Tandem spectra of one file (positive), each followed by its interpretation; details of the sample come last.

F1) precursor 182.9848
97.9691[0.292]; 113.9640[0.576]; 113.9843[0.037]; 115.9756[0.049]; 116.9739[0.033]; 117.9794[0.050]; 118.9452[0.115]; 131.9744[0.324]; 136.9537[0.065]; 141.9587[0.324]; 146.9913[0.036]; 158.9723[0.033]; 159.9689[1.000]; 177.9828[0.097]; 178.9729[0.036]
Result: Reads as inorganic or metal-containing ion. Confidence 0.80. Retention 12.9 min.

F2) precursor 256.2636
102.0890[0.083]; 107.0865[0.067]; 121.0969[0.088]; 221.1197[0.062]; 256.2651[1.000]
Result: Ion formula probably C16H34NO+. This scan alone may not settle the call. Retention 12.1 min.

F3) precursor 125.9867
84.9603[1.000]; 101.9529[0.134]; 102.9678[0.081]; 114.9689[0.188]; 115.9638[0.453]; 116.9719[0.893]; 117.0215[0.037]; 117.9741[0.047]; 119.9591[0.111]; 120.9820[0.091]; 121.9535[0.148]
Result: Reads as inorganic or metal-containing ion. Confidence 0.80. Retention 12.8 min.

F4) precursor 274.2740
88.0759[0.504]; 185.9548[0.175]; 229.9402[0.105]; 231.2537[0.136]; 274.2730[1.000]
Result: Composition C16H36NO2+; not identified further. Confidence 1.00. Retention 11.7 min.
Structure candidates, most likely first: Palmitic acid, CCCCCCCCCCCCCCCC(=O)O as [M+NH4]+, p=0.30 | Lauryldiethanolamine, CCCCCCCCCCCCN(CCO)CCO as [M+H]+, p=0.06 | something else, p=0.64
Peak assignments: 88.0759 C4H10NO+ | 274.2730 C16H36NO2+ precursor

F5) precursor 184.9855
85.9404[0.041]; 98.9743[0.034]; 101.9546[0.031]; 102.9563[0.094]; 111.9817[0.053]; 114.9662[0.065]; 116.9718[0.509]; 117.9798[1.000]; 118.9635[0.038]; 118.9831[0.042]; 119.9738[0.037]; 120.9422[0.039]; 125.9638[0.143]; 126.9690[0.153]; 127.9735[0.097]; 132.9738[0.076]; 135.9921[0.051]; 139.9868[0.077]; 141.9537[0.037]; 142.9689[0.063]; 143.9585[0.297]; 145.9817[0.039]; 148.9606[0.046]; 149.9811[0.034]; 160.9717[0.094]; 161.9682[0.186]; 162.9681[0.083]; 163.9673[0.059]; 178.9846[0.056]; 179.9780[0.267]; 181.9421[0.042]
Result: Reads as inorganic or metal-containing ion. Confidence 0.80. Retention 12.7 min.

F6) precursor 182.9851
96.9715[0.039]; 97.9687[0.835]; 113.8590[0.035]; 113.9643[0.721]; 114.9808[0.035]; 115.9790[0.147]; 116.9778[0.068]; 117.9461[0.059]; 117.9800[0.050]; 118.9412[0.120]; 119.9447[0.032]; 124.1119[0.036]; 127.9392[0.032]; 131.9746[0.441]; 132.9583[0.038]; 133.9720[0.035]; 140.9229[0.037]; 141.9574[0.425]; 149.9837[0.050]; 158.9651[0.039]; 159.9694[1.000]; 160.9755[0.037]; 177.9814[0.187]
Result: Reads as inorganic or metal-containing ion. Confidence 0.80. Retention 12.9 min.

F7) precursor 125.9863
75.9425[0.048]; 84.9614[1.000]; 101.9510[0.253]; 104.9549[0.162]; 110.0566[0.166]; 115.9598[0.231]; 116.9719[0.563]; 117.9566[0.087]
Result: Reads as inorganic or metal-containing ion. Confidence 0.80. Retention 12.9 min.

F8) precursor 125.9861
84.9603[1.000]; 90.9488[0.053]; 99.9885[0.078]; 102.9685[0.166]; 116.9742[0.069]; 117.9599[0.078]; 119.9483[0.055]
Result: Probably not a sample metabolite as such: calcium adduct ion, CaC3H4NO2+. Confidence 0.65. Retention 12.9 min.

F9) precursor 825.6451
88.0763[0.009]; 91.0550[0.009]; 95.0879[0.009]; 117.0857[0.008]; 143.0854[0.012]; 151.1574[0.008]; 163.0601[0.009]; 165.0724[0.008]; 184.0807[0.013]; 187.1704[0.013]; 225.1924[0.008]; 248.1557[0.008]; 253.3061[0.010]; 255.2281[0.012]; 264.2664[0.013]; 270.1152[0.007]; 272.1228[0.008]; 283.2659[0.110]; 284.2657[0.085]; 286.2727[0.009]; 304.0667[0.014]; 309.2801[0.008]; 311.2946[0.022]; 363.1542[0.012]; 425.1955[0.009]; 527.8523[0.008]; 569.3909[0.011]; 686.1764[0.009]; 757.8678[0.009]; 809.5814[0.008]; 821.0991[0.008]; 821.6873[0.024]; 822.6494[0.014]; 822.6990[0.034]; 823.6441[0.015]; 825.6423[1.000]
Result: By mass alone: 143.0854 C11H11+, 91.0550 C7H7+, 88.0763 C4H10NO+. No confident formula. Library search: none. Retention 11.8 min.

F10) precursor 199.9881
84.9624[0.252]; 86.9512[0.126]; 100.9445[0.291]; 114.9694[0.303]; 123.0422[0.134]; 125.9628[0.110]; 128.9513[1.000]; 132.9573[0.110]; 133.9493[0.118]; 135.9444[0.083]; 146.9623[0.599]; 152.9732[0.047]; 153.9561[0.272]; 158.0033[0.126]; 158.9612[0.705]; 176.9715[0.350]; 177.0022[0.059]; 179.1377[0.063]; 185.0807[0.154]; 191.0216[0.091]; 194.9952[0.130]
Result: Reads as inorganic or metal-containing ion. Confidence 0.80. Retention 12.9 min.

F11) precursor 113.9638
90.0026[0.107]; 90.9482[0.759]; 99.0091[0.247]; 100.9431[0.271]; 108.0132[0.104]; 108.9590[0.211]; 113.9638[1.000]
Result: Reads as inorganic or metal-containing ion. Confidence 0.80. Retention 12.7 min.

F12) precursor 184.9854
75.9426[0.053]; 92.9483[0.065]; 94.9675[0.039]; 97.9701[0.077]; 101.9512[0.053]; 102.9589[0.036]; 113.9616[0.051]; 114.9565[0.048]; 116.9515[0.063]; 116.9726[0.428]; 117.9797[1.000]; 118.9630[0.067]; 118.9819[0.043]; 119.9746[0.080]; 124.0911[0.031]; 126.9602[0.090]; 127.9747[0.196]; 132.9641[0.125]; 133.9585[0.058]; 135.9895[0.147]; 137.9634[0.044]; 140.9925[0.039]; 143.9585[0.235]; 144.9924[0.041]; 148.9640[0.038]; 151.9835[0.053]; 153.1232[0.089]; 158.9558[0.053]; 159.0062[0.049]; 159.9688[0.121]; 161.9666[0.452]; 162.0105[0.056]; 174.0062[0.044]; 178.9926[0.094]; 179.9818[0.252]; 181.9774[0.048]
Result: Reads as inorganic or metal-containing ion. Confidence 0.80. Retention 12.7 min.

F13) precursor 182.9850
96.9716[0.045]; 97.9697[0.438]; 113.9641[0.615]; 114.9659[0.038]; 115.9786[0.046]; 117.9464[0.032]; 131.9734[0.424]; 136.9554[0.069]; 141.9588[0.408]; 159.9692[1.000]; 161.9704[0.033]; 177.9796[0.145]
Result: Reads as inorganic or metal-containing ion. Confidence 0.80. Retention 12.9 min.

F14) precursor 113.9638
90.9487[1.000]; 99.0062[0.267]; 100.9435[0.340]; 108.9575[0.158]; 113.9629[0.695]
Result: Reads as inorganic or metal-containing ion. Confidence 0.80. Retention 12.7 min.

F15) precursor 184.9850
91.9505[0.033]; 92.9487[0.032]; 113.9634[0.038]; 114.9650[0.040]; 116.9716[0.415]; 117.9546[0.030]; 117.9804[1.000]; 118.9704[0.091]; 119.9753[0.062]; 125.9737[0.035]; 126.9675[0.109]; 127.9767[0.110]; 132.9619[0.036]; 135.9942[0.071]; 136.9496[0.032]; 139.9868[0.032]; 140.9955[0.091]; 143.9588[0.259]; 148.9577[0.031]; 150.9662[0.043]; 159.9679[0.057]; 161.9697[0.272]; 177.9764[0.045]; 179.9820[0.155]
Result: Reads as inorganic or metal-containing ion. Confidence 0.80. Retention 12.7 min.

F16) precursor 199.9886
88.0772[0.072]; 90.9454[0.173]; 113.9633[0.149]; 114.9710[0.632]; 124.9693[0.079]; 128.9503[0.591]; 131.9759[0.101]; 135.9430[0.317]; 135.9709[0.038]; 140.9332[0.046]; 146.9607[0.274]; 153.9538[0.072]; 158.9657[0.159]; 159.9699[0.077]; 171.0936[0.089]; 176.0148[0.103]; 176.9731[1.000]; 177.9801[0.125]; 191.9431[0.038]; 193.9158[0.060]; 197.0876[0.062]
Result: Reads as inorganic or metal-containing ion. Confidence 0.80. Retention 12.9 min.

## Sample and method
Species: Homo sapiens
Instrument: maXis
Preparation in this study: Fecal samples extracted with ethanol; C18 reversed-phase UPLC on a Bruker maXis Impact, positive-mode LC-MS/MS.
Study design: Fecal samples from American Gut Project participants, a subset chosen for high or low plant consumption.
Material: feces
Method: C18 RP-UPLC, Bruker maXis Impact, positive mode
Extract: ethanol
Project: AGP high/low plant consumption subset
